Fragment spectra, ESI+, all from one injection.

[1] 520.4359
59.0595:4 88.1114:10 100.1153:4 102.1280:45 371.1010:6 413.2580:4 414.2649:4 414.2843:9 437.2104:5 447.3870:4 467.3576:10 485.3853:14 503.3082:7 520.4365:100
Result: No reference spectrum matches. Tentative formulas, best first: C32H58NO4+ (score 0.12, explains 32%). Fragments with one fitting formula: 102.1280 C6H16N+, 88.1114 C5H14N+, 59.0595 C2H7N2+. Eluted at 4.9 min.

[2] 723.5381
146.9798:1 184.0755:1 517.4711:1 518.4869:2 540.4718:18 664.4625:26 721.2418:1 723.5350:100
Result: Composition C39H77N2NaO6P+; not identified further. Eluted at 5.2 min.

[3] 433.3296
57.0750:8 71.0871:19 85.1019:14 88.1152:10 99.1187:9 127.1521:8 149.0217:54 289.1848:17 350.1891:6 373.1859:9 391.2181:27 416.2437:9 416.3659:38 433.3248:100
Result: Composition C27H45O4+; not identified further. A better scan would help confirm this. Eluted at 5.2 min.

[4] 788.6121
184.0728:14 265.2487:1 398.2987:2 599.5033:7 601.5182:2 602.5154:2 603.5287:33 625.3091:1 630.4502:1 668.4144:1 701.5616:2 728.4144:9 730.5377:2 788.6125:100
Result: Best ion formula, uncertain: C44H87NO8P+. Eluted at 5.2 min.

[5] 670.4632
105.0742:3 119.0879:13 267.2762:2 279.0867:3 413.3185:13 519.3666:4[C31H51O6+] 533.3547:8 533.3815:21[C32H53O6+] 533.4229:3 610.3243:3 612.4741:3 653.3850:3 653.4408:100[C40H61O7+ loss of NH3] 670.4680:75[precursor]
Result: Likely formula C40H60O7 ([M+NH4]+, ion C40H64NO7+). Eluted at 5.4 min.
Candidates for C40H60O7 [M+NH4]+, with the chance of each: CCCCCCCCCCCCCCCCCC(=O)OCC(O)C1OC(c2ccc(C)cc2)OC2COC(c3ccc(C)cc3)OC21 (0.30) | CCCCCCCCCCCCCCCCCC(=O)OCC(O)C1OC(c2ccc(C)c(C)c2)OC2COC(c3ccccc3)OC21 (in silico) (0.03) | CCCCCCCCCCCCCCCC(=O)OCC(O)C1OC(c2ccc(CC)cc2)OC2COC(c3ccc(CC)cc3)OC21 (in silico) (0.03) | not listed (0.64)

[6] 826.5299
391.2804:1[C22H40NaO4+] 419.3273:1 436.3435:3[C26H46NO4+] 628.6026:1 640.5470:1 641.5379:2 643.4698:18 643.5775:1[C44H76NaO+] 711.5926:1 739.4777:2 741.5405:1 767.4569:11[C43H69NaO8P+ loss of C3H9N] 809.5599:1 826.5323:100[precursor]
Result: Likely formula C46H78NO8P ([M+Na]+, ion C46H78NNaO8P+). Class: Glycerophospholipids. Eluted at 5.5 min.

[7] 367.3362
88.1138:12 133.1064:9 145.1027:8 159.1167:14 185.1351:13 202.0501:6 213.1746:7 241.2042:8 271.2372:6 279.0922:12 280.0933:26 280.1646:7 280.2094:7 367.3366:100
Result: Best ion formula, uncertain: C27H43+. A better scan would help confirm this. Eluted at 5.5 min.

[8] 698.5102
290.2827:2 309.2414:4[C19H33O3+] 311.2574:58[C19H35O3+] 388.2602:37[C20H39NO4P+] 390.2755:3[C20H41NO4P+] 434.2666:4[C21H41NO6P+] 557.4899:23[C37H65O3+] 680.4991:3[C39H71NO6P+ loss of H2O] 698.5077:100[precursor]
Result: Tentatively the lipid PE O-34:4 (C39H72NO7P, [M+H]+). Eluted at 6.2 min.

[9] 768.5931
184.0731:4[C5H15NO4P+] 339.2890:4[C21H39O3+] 340.2921:6 341.2947:3 625.5168:12 626.5197:18 627.5225:100
Result: Best ion formula, uncertain: C44H83NO7P+. A better scan would help confirm this. Eluted at 6.4 min.

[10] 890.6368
264.2678:12[C18H34N+] 612.6053:9[C42H78NO+] 630.6154:34[C42H80NO2+] 648.6227:25 687.6246:7[C45H83O4+] 705.5782:44[C47H77O4+] 759.5716:3 792.6667:100[C48H90NO7+ loss of H2O4S] 810.6781:38[C48H92NO8+ loss of SO3] 832.5831:4 872.6268:5[C48H90NO10S+ loss of H2O] 890.6240:80
Result: Tentatively the lipid SHexCer 42:2;O2 (C48H91NO11S, [M+H]+). Eluted at 6.5 min.

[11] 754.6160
250.2511:2 262.2527:29[C18H32N+] 280.2628:4 544.5420:2 556.5432:15[C38H70NO+] 558.5598:3 574.5538:48[C38H72NO2+] 592.5626:7[C38H74NO3+] 613.5428:2 736.6047:100[C44H82NO7+ loss of H2O] 754.6144:41[precursor]
Result: Tentatively the lipid HexCer 38:2;O2 (C44H83NO8, [M+H]+). Eluted at 6.9 min.

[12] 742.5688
305.2838:2[C21H37O+] 339.2872:10[C21H39O3+] 341.3155:2 353.3046:4[C22H41O3+] 390.2761:3[C20H41NO4P+] 404.2922:6 476.3165:2[C24H47NO6P+] 551.5112:1 587.5333:21 601.5115:1 601.5449:6 627.5273:13 724.5714:1 742.5726:100[precursor]
Result: Best ion formula, uncertain: C42H81NO7P+. Eluted at 7.4 min.

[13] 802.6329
184.0738:11[C5H15NO4P+] 264.2684:8[C18H34N+] 265.2712:8 339.2892:17[C21H39O3+] 341.3048:18[C21H41O3+] 592.5917:5 603.5882:9 604.5932:27 605.5475:39[C39H73O4+] 621.5981:11[C44H77O+] 622.6044:45 623.5587:12[C39H75O5+] 640.6194:36 784.6526:100
Result: Best ion formula, uncertain: C45H89NO8P+. Eluted at 7.6 min.

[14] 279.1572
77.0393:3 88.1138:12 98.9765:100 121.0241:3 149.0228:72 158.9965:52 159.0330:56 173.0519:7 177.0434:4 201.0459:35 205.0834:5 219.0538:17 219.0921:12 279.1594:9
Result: Likely calcium adduct ion: CaC10H27N2O4+. Eluted at 11.0 min.

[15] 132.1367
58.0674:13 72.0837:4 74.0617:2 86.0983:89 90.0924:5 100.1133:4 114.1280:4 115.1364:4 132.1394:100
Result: Best ion formula, uncertain: C7H18NO+. A better scan would help confirm this. Much of the strong signal is not assigned to this ion. Eluted at 11.2 min.

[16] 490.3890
55.0588:2 83.0834:2 83.0911:3 88.1127:12[C5H14N+] 100.1129:56[C6H14N+] 149.0238:5[C8H5O3+] 473.3290:2 490.3869:100[precursor]
Result: Likely formula C30H51NO4 ([M+H]+, ion C30H52NO4+). Eluted at 11.5 min.

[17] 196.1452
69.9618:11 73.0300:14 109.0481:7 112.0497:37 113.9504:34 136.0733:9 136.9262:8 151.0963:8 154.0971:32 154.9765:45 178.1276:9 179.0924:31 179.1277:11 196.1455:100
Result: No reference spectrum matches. No formula scored well. Fragments with one fitting formula: 112.0497 C4H6N3O+. Eluted at 18.0 min.

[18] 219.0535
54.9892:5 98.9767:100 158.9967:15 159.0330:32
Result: Reads as metal adduct ion. Eluted at 18.0 min.

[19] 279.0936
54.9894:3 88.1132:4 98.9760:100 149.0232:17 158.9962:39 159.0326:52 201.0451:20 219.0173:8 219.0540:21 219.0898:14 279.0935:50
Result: Composition C18H16OP+; not identified further. Much of the strong signal is not assigned to this ion. Eluted at 18.1 min.

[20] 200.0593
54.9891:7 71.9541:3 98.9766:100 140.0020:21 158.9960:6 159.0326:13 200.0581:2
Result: Likely calcium adduct ion: CaC7H14NO3+. Eluted at 18.2 min.

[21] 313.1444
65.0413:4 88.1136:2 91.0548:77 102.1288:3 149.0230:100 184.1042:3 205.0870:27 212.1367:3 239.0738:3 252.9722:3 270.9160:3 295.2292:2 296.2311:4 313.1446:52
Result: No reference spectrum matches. Tentative formulas, best first: C16H25O4S+ (score 0.12, explains 53%). Fragments with one fitting formula: 91.0548 C7H7+. Commonly read as 91.0548 (benzyl or tropylium), though other structures fit. Eluted at 18.2 min.

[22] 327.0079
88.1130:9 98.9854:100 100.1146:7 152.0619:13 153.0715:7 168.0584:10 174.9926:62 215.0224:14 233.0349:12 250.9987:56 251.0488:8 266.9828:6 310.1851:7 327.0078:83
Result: Likely formula C9H18Cl3O4P ([M+H]+, ion C9H19Cl3O4P+). Eluted at 18.2 min.

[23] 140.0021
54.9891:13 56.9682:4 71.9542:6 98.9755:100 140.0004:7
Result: Reads as inorganic or metal-containing ion. Eluted at 18.3 min.

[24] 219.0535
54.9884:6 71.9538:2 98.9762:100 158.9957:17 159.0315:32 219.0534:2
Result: Reads as metal adduct ion. Eluted at 18.3 min.

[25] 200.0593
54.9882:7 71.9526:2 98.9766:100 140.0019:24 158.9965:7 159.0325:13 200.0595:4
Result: Likely calcium adduct ion: CaC7H14NO3+. Eluted at 18.4 min.

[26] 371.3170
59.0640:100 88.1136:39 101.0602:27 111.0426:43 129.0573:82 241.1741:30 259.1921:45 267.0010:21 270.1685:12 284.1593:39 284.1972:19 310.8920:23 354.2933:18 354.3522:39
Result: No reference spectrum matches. No formula scored well. Mass differences fit NH3 to 354.2933. Fragments with one fitting formula: 101.0602 C5H9O2+. Eluted at 18.4 min.

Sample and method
Species: Mus musculus
Health: diabetic
Genotype: db/db
Material: sciatic nerve
Enos background: +/+
Data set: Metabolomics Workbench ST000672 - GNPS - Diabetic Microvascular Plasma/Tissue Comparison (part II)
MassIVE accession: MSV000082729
